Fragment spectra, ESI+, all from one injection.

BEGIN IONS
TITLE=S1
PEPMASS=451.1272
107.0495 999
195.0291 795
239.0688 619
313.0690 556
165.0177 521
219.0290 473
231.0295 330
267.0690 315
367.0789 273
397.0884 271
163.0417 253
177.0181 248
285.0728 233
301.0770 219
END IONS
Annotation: [M+H]+ of C21H22O11; probably O=C1c2c(cc(O)c(C3OC(CO)C(O)C(O)C3O)c2O)OC(c2ccc(O)cc2)C1O or a near isomer. Likely class: Flavonoids. tR 1.6 min.
Structure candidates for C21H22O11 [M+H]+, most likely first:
  O=C1c2c(cc(O)c(C3OC(CO)C(O)C(O)C3O)c2O)OC(c2ccc(O)cc2)C1O: 0.32
  O=C1c2c(O)cc(O)c(C3OC(CO)C(O)C(O)C3O)c2OC(c2ccc(O)cc2)C1O: 0.04
  none of these: 0.64
Peaks:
  m/z 107.0495 C7H7O+
  m/z 165.0177 C8H5O4+
  m/z 177.0181 C9H5O4+
  m/z 195.0291 C9H7O5+
  m/z 219.0290 C11H7O5+
  m/z 231.0295 C12H7O5+
  m/z 239.0688 C15H11O3+
  m/z 267.0690 C9H15O9+ (loss of C12H8O2)
  m/z 285.0728 C16H13O5+ (loss of C5H10O6)
  m/z 301.0770 C9H17O11+ (loss of C12H6)
  m/z 313.0690 C17H13O6+ (loss of C4H10O5)
  m/z 367.0789 C20H15O7+ (loss of CH8O4)
  m/z 397.0884 C21H17O8+ (loss of 3 H2O)

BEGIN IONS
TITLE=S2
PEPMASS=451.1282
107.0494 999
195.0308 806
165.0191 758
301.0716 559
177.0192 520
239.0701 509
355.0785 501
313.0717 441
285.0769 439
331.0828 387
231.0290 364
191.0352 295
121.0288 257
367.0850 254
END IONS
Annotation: Ion formula probably C21H23O11+. tR 1.7 min.
Structure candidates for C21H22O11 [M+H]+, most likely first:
  O=C1c2c(cc(O)c(C3OC(CO)C(O)C(O)C3O)c2O)OC(c2ccc(O)cc2)C1O: 0.15
  none of these: 0.85
Peaks:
  m/z 107.0494 C7H7O+
  m/z 121.0288 C7H5O2+
  m/z 165.0191 C8H5O4+
  m/z 177.0192 C9H5O4+
  m/z 191.0352 C10H7O4+
  m/z 195.0308 C9H7O5+
  m/z 231.0290 C12H7O5+
  m/z 239.0701 C15H11O3+
  m/z 285.0769 C16H13O5+ (loss of C5H10O6)
  m/z 301.0716 C16H13O6+ (loss of C5H10O5)
  m/z 313.0717 C17H13O6+ (loss of C4H10O5)
  m/z 331.0828 C17H15O7+ (loss of C4H8O4)
  m/z 355.0785 C19H15O7+ (loss of C2H8O4)
  m/z 367.0850 C20H15O7+ (loss of CH8O4)

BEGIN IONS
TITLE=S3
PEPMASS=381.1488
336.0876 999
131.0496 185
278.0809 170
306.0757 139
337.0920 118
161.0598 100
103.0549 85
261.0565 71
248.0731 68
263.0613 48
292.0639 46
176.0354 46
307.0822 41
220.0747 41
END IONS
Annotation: Tentatively CN(C)CCc1cc2c(cc1C=C1N=C(O)c3c1ccc1c3OCO1)OCO2 (C21H20N2O5, [M+H]+). Likely class: Isoindoles and derivatives. tR 2.3 min.
Structure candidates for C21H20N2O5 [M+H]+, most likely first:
  CN(C)CCc1cc2c(cc1C=C1N=C(O)c3c1ccc1c3OCO1)OCO2: 0.53
  none of these: 0.47
Peaks:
  m/z 103.0549 C8H7+
  m/z 131.0496 C9H7O+
  m/z 161.0598 C10H9O2+
  m/z 176.0354 C9H6NO3+
  m/z 220.0747 C15H10NO+ (loss of C6H11NO4)
  m/z 248.0731 C16H10NO2+ (loss of C5H11NO3)
  m/z 261.0565 C17H9O3+ (loss of C4H12N2O2)
  m/z 278.0809 C17H12NO3+ (loss of C4H9NO2)
  m/z 306.0757 C18H12NO4+ (loss of C3H9NO)
  m/z 336.0876 C19H14NO5+ (loss of C2H7N)

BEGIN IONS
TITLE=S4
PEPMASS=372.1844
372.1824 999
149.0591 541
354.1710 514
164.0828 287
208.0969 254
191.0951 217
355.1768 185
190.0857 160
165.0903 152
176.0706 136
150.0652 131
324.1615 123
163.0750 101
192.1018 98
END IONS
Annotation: Tentatively Corynoxidine, COc1cc2c(cc1OC)C1Cc3ccc(OC)c(OC)c3C[N+]1([O-])CC2 (C21H25NO5, [M+H]+). Likely class: Protoberberine alkaloids and derivatives. tR 2.4 min.
Structure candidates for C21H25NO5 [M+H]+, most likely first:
  Corynoxidine, COc1cc2c(cc1OC)C1Cc3ccc(OC)c(OC)c3C[N+]1([O-])CC2: 0.68
  Xylopinine N-oxide, COc1cc2c(cc1OC)C[N+]1([O-])CCc3cc(OC)c(OC)cc3C1C2: 0.04
  none of these: 0.28
Peaks:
  m/z 149.0591 C9H9O2+
  m/z 163.0750 C10H11O2+
  m/z 165.0903 C10H13O2+
  m/z 176.0706 C10H10NO2+ (loss of C11H16O3)
  m/z 190.0857 C11H12NO2+ (loss of C10H14O3)
  m/z 192.1018 C11H14NO2+ (loss of C10H12O3)
  m/z 208.0969 C11H14NO3+ (loss of C10H12O2)
  m/z 324.1615 C20H22NO3+ (loss of CH4O2)
  m/z 354.1710 C21H24NO4+ (loss of H2O)
  m/z 372.1824 C21H26NO5+ precursor

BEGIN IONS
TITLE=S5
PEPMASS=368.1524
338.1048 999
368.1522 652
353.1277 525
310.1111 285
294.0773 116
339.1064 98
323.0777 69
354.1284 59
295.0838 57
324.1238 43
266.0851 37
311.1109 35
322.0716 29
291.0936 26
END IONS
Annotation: Tentatively Oxypalmatine, COc1cc2c(cc1OC)-c1cc3ccc(OC)c(OC)c3c(=O)n1CC2 or a related isomer (C21H21NO5, [M+H]+). tR 3.1 min.
Structure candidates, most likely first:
  Oxypalmatine, COc1cc2c(cc1OC)-c1cc3ccc(OC)c(OC)c3c(=O)n1CC2 as [M+H]+: 0.45
  COc1cc2c(cc1O)CC[n+]1cc3c(OC)c(OC)ccc3c(OC)c1-2 as [M]+: 0.03
  none of these: 0.52
Peaks:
  m/z 294.0773 C17H12NO4+ (loss of C4H10O)
  m/z 310.1111 C18H16NO4+ (loss of C3H6O)
  m/z 324.1238 C19H18NO4+ (loss of C2H4O)
  m/z 338.1048 C19H16NO5+ (loss of C2H6)
  m/z 368.1522 C21H22NO5+ precursor

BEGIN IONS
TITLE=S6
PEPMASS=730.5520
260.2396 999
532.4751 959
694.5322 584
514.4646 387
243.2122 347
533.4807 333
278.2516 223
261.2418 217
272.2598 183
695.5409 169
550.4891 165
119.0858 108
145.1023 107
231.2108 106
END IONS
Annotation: Likely the lipid HexCer 34:2;O4 (C40H75NO10, [M+H]+). tR 4.7 min.
Peaks:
  m/z 119.0858 C9H11+
  m/z 145.1023 C11H13+
  m/z 231.2108 C17H27+
  m/z 243.2122 C18H27+
  m/z 260.2396 C18H30N+
  m/z 272.2598 C16H34NO2+
  m/z 532.4751 C34H62NO3+ (loss of C6H14O7)
  m/z 550.4891 C34H64NO4+ (loss of C6H12O6)
  m/z 694.5322 C40H72NO8+ (loss of 2 H2O)

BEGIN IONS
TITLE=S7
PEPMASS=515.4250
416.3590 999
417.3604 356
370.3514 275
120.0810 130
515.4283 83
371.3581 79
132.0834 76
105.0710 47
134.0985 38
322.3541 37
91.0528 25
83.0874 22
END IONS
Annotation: Ion formula probably C32H55N2O3+. Some main peaks are unassigned, so the spectrum may be mixed. tR 5.3 min.

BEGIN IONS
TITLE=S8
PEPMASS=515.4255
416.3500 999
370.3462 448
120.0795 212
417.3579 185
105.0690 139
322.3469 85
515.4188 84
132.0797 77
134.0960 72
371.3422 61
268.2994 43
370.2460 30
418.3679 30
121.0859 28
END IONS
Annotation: Ion formula probably C32H55N2O3+. tR 5.4 min.
Structure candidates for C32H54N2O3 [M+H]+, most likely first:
  CCCCCCCCC=CCCCCCCCCN(C(=O)C(N)C(C)C)C(Cc1ccccc1)C(=O)O (in silico): 0.06
  CCCCCCCCC=CCCCCCCCCNC(Cc1ccccc1)C(=O)NC(C(=O)O)C(C)C (in silico): 0.04
  none of these: 0.90
Peaks:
  m/z 105.0690 C8H9+
  m/z 120.0795 C8H10N+
  m/z 132.0797 C9H10N+
  m/z 134.0960 C9H12N+
  m/z 268.2994 C18H38N+
  m/z 322.3469 C22H44N+ (loss of C10H11NO3)
  m/z 370.3462 C26H44N+ (loss of C6H11NO3)
  m/z 371.3422 C25H43N2+ (loss of C7H12O3)
  m/z 416.3500 C27H46NO2+ (loss of C5H9NO)
  m/z 515.4188 C32H55N2O3+ precursor

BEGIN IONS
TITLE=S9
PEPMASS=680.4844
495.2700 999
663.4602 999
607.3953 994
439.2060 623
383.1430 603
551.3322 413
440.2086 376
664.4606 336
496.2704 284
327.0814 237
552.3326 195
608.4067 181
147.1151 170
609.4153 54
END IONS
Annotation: [M+NH4]+ of C42H63O4P, probably Tris(2,4-di-tert-butylphenyl)phosphate, CC(C)(C)c1ccc(OP(=O)(Oc2ccc(C(C)(C)C)cc2C(C)(C)C)Oc2ccc(C(C)(C)C)cc2C(C)(C)C)c(C(C)(C)C)c1. Likely class: Organic phosphoric acids and derivatives. tR 6.9 min.
Structure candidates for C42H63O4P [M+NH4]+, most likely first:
  Tris(2,4-di-tert-butylphenyl)phosphate, CC(C)(C)c1ccc(OP(=O)(Oc2ccc(C(C)(C)C)cc2C(C)(C)C)Oc2ccc(C(C)(C)C)cc2C(C)(C)C)c(C(C)(C)C)c1: 0.83
  none of these: 0.17
Peaks:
  m/z 147.1151 C11H15+
  m/z 383.1430 C22H24O4P+
  m/z 439.2060 C26H32O4P+
  m/z 495.2700 C30H40O4P+ (loss of C12H27N)
  m/z 551.3322 C34H48O4P+ (loss of C8H19N)
  m/z 607.3953 C38H56O4P+ (loss of C4H11N)
  m/z 663.4602 C42H64O4P+ (loss of NH3)

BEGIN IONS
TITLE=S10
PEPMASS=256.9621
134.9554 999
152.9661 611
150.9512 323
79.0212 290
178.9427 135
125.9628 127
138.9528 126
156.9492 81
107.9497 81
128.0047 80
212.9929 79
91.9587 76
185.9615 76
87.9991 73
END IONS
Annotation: Reads as inorganic or metal-containing ion. tR 8.0 min.

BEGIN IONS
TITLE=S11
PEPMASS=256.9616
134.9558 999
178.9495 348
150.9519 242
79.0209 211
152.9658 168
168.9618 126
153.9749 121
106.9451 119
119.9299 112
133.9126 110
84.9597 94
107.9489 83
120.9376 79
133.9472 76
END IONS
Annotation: Reads as inorganic or metal-containing ion. tR 8.0 min.

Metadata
Acquired on: Maxis II HD Bruker q-TOF
This injection: run type: standard; material: 1-(3-hydroxy-3-methylpent-4-enyl)-2,5,5,8a-tetramethyl-3,4,4a,6,7,8-hexahydro-1H-naphthalen-2-ol
Study: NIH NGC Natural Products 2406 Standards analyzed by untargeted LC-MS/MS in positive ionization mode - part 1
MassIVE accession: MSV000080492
